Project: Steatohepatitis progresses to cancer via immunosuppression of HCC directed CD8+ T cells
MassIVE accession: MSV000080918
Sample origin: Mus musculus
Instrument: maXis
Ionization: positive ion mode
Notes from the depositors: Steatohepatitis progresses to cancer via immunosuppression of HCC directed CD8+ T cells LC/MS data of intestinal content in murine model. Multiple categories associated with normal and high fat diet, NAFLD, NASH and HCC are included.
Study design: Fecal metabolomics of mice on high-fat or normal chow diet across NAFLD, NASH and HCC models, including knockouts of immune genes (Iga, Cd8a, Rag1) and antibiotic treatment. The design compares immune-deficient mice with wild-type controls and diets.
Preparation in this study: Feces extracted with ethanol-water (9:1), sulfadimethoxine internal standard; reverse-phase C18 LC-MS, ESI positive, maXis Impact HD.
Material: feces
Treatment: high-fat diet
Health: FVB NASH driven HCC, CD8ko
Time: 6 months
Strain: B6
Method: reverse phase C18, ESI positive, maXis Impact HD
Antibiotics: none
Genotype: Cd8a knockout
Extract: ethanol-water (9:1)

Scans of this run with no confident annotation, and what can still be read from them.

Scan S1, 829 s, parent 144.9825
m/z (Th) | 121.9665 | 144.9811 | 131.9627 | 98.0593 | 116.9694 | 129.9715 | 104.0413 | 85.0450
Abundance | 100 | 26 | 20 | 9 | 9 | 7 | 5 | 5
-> Likely inorganic or metal-containing ion. Confidence 0.80.

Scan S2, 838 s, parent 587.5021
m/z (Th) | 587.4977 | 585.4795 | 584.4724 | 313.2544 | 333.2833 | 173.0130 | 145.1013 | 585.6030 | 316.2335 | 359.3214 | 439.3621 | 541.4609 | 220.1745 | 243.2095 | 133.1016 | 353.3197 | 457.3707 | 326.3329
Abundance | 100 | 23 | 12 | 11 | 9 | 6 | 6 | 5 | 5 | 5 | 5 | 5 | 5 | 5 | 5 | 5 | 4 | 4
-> Neutral losses: C2H6O to 541.4609.

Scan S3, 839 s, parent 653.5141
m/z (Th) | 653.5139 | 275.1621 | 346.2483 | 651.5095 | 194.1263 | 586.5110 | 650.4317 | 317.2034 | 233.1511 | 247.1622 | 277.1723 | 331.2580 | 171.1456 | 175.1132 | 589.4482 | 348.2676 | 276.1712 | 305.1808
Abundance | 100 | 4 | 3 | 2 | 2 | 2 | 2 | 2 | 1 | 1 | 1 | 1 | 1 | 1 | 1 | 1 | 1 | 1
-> Best ion formula, uncertain: C40H70NaO5+. Another ion of the same compound would help confirm this.

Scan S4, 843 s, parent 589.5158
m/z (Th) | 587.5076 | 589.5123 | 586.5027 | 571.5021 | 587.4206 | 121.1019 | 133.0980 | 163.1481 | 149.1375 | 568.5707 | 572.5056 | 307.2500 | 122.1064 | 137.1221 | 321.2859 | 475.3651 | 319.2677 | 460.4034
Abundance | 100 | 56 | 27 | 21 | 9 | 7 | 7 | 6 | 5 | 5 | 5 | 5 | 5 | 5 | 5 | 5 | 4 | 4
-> Best ion formula, uncertain: C36H70NaO4+. Another ion of the same compound would help confirm this.

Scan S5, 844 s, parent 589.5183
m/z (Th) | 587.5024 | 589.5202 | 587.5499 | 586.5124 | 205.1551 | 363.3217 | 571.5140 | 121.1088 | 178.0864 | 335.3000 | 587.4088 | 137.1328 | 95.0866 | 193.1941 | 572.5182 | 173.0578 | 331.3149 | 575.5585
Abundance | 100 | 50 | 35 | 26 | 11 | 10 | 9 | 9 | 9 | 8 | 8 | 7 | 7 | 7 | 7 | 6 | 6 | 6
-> Best ion formula, uncertain: C36H70NaO4+. Another ion of the same compound would help confirm this.

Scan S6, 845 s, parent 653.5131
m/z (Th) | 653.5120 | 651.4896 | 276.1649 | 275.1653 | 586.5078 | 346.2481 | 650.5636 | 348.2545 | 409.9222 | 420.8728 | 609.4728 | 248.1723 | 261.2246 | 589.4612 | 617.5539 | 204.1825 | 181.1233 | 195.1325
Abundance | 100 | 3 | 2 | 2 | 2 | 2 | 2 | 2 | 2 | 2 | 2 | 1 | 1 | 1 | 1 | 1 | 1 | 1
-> Best ion formula, uncertain: C40H70NaO5+. Another ion of the same compound would help confirm this.

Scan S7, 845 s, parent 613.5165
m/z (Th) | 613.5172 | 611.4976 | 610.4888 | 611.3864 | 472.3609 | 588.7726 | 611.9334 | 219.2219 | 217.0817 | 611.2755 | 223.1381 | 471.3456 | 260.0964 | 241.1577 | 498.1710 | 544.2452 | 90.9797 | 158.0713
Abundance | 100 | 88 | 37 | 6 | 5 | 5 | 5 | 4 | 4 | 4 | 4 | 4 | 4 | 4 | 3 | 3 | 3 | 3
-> Best ion formula, uncertain: C40H69O4+. A better scan would help confirm this.

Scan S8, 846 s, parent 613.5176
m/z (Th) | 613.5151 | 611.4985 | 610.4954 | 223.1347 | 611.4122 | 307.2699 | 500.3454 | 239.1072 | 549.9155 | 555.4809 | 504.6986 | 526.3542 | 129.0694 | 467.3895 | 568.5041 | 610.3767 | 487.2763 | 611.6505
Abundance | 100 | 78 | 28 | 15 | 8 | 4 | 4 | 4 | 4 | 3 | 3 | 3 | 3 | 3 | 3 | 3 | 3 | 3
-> Best ion formula, uncertain: C40H69O4+. A better scan would help confirm this.

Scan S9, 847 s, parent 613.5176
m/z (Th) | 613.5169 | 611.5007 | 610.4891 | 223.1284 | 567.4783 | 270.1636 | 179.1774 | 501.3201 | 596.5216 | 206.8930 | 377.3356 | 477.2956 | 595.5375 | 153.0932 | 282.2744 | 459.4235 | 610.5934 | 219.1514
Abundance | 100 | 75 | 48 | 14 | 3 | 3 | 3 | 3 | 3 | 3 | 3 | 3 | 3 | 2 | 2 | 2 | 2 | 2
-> Best ion formula, uncertain: C40H69O4+. A better scan would help confirm this.

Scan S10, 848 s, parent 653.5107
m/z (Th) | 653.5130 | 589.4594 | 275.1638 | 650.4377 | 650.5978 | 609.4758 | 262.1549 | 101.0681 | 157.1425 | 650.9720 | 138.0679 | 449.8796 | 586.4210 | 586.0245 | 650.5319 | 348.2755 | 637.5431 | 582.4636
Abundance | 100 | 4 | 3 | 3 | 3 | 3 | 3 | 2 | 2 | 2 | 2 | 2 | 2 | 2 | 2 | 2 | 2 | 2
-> Best ion formula, uncertain: C40H70NaO5+. Another ion of the same compound would help confirm this.

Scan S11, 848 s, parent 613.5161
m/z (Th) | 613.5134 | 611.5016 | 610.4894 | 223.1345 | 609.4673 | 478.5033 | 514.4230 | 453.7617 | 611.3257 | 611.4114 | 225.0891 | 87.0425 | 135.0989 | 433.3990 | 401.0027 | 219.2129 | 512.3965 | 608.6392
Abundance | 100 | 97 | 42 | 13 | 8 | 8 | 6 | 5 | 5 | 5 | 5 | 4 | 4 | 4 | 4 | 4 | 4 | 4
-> Ranked ion formulas (unconfirmed): C35H69N2O6+, score 0.16.

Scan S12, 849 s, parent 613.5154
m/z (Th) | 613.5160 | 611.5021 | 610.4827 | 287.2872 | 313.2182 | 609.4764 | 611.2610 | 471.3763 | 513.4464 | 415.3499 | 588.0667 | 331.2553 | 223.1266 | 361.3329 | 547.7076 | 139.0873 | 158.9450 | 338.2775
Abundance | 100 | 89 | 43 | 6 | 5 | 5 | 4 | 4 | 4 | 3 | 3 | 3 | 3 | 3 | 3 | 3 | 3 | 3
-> Best ion formula, uncertain: C40H69O4+. A better scan would help confirm this.

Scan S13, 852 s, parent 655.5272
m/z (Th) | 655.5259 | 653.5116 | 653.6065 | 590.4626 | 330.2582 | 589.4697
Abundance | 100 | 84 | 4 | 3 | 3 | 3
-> Best ion formula, uncertain: C40H72NaO5+. A better scan would help confirm this.

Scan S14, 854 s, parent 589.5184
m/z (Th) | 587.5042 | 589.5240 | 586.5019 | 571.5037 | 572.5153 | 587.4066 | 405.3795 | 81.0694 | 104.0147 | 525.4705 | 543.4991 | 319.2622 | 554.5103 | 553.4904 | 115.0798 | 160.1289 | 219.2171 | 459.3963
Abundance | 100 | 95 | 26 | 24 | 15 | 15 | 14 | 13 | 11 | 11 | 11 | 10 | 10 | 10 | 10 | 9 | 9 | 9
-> Best ion formula, uncertain: C38H69O4+. A better scan would help confirm this.

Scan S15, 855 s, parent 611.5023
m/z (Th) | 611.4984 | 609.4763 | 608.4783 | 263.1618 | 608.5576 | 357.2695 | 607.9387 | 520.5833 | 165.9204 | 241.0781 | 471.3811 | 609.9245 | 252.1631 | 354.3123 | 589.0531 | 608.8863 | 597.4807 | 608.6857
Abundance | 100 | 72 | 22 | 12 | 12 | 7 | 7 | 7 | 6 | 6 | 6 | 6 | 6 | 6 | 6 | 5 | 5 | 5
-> Best ion formula, uncertain: C38H68NaO4+. Another ion of the same compound would help confirm this.

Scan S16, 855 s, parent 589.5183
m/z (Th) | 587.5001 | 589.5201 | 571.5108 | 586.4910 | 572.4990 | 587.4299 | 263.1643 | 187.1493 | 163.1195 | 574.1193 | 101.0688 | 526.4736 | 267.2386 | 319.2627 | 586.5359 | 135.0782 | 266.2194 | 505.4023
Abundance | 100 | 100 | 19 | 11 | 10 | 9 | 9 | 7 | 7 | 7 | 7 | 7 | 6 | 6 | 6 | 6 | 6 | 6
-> Composition C36H70NaO4+; not identified further. Another ion of the same compound would help confirm this.

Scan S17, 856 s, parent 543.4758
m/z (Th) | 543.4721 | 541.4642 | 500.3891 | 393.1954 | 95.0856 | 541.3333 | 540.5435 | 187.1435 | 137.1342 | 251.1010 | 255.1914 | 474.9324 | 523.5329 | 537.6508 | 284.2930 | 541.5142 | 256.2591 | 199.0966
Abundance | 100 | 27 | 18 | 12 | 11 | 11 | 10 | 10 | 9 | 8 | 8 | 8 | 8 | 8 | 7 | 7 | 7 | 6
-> Best ion formula, uncertain: C34H64NaO3+. Another ion of the same compound would help confirm this.

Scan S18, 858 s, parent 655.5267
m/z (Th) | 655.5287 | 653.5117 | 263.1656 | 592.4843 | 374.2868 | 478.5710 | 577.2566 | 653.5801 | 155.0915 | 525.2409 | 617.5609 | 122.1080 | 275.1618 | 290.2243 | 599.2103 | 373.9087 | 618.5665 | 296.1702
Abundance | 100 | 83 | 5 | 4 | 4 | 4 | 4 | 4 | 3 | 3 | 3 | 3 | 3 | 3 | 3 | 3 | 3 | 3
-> Best ion formula, uncertain: C40H72NaO5+. A better scan would help confirm this.

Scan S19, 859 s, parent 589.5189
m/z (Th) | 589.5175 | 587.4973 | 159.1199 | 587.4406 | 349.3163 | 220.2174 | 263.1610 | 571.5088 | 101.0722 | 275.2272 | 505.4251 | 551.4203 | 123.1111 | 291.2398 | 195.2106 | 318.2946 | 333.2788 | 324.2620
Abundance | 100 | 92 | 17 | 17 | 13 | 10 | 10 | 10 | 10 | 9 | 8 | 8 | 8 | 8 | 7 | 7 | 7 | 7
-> Best ion formula, uncertain: C38H69O4+. A better scan would help confirm this.

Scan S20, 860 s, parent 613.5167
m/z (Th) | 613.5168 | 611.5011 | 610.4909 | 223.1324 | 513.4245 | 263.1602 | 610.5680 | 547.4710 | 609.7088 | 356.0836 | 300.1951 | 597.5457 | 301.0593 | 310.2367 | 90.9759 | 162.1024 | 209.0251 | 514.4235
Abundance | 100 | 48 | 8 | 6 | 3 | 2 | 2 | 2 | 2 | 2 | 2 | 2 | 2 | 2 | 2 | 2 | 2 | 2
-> Best ion formula, uncertain: C40H69O4+. A better scan would help confirm this.

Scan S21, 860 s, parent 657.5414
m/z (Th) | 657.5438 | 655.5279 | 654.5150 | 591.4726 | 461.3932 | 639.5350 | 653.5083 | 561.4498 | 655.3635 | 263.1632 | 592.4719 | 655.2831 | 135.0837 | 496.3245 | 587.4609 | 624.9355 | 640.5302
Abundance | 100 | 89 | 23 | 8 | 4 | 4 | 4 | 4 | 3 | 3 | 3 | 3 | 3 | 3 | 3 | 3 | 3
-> Likely inorganic or metal-containing ion. Confidence 0.80.

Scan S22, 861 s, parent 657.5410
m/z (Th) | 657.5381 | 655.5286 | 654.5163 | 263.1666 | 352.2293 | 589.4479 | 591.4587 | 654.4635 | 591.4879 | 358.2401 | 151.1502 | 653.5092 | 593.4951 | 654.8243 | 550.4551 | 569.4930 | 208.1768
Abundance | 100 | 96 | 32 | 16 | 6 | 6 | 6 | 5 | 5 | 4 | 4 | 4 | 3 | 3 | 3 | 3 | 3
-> Best ion formula, uncertain: C46H73S+. A better scan would help confirm this.

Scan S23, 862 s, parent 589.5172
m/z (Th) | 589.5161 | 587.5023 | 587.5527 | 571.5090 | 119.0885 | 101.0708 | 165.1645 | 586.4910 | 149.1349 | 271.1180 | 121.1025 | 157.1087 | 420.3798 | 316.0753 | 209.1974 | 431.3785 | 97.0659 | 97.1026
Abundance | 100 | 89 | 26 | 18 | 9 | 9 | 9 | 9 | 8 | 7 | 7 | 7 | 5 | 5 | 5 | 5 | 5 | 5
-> Best ion formula, uncertain: C38H69O4+. A better scan would help confirm this.

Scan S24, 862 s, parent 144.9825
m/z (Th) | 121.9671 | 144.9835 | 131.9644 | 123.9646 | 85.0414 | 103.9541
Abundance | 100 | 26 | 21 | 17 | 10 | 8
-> Likely inorganic or metal-containing ion. Confidence 0.80.

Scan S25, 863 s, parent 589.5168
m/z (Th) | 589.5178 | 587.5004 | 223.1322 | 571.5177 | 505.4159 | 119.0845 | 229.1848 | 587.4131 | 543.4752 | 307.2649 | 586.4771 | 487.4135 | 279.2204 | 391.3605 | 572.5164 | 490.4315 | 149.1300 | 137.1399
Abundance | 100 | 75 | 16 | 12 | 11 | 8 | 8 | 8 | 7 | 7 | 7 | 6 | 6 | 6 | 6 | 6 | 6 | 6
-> Best ion formula, uncertain: C38H69O4+. A better scan would help confirm this.
